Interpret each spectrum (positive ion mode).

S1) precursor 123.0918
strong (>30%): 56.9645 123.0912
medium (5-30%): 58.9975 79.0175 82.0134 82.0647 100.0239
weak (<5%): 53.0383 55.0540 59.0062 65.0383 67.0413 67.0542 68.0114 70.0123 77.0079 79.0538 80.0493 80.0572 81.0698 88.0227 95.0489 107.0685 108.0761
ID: Unassigned. Retention 12.3 min.

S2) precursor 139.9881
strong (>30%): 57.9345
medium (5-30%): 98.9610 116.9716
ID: Likely inorganic or metal-containing ion. Retention 12.3 min.

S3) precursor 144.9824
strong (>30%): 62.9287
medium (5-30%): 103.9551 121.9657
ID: Likely inorganic or metal-containing ion. Retention 12.3 min.

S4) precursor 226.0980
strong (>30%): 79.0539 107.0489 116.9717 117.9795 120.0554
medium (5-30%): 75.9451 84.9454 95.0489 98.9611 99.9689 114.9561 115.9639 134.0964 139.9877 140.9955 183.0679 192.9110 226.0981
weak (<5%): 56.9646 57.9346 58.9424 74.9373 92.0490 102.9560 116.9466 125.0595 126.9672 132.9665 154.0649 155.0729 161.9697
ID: Composition C13H12N3O+; not identified further. Retention 12.3 min.

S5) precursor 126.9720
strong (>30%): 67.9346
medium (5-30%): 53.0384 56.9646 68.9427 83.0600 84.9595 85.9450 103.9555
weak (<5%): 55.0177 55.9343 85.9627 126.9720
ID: Likely inorganic or metal-containing ion. Retention 12.3 min.

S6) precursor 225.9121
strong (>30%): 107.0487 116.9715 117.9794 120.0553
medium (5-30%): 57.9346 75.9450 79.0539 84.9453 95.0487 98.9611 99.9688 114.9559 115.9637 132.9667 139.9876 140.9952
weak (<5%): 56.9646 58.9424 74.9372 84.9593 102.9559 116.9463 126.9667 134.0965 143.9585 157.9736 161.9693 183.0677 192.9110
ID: Likely inorganic or metal-containing ion. This scan alone may not settle the call. Retention 12.3 min.

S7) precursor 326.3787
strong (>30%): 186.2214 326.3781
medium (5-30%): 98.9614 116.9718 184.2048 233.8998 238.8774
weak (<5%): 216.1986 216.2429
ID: [M]+ of C22H48N; a weak lead is Didecyl-dimethylammonium, CCCCCCCCCC[N+](C)(C)CCCCCCCCCC or something close to it. Class: Organonitrogen compounds. Retention 12.4 min.
Fragment ions: 326.3781 C22H48N+ (precursor) | 186.2214 C12H28N+ | 184.2048 C12H26N+
Chance of each structure for C22H48N [M]+: Didecyl-dimethylammonium, CCCCCCCCCC[N+](C)(C)CCCCCCCCCC, p=63% | other, p=37%

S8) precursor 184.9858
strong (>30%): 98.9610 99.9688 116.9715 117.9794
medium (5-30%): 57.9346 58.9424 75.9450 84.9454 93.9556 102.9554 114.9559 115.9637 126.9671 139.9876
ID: Likely inorganic or metal-containing ion. Retention 12.4 min.

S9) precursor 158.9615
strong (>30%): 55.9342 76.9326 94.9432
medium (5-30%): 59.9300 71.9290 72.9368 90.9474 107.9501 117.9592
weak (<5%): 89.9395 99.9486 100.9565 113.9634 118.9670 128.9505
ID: Likely inorganic or metal-containing ion. Retention 12.4 min.

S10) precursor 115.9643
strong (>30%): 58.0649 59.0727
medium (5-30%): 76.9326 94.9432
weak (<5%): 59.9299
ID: Reads as nickel adduct ion (NiC2H4NO+). This scan alone may not settle the call. Retention 12.5 min.

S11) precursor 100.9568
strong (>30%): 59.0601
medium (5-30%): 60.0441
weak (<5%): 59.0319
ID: Unassigned. Retention 12.5 min.

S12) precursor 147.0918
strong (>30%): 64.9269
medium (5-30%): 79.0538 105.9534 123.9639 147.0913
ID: Tentative composition C9H11N2+. This spectrum alone may not be enough to confirm it. Much of the strong signal is not assigned to this ion. Retention 12.5 min.

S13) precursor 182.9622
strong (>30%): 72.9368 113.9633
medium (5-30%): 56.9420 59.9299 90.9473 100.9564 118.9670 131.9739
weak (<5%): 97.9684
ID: Likely inorganic or metal-containing ion. Retention 12.5 min.

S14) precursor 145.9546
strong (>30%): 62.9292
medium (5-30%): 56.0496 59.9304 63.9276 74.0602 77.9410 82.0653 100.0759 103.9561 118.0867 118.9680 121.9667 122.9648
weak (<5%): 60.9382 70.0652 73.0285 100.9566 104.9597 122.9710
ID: Likely inorganic or metal-containing ion. Retention 12.5 min.

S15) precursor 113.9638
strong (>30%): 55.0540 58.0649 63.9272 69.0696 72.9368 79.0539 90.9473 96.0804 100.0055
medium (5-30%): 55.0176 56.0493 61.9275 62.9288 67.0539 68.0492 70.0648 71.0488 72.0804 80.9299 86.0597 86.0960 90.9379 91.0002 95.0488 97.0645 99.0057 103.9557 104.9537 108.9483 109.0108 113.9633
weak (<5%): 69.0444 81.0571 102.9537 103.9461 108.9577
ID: No annotation. Retention 12.6 min.

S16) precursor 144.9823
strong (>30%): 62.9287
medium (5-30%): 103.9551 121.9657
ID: Likely inorganic or metal-containing ion. Retention 12.7 min.

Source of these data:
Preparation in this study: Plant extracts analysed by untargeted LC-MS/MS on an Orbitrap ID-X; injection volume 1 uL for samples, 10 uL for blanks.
Run details: run type: standard; method: Orbitrap ID-X, LC-MS/MS
Project: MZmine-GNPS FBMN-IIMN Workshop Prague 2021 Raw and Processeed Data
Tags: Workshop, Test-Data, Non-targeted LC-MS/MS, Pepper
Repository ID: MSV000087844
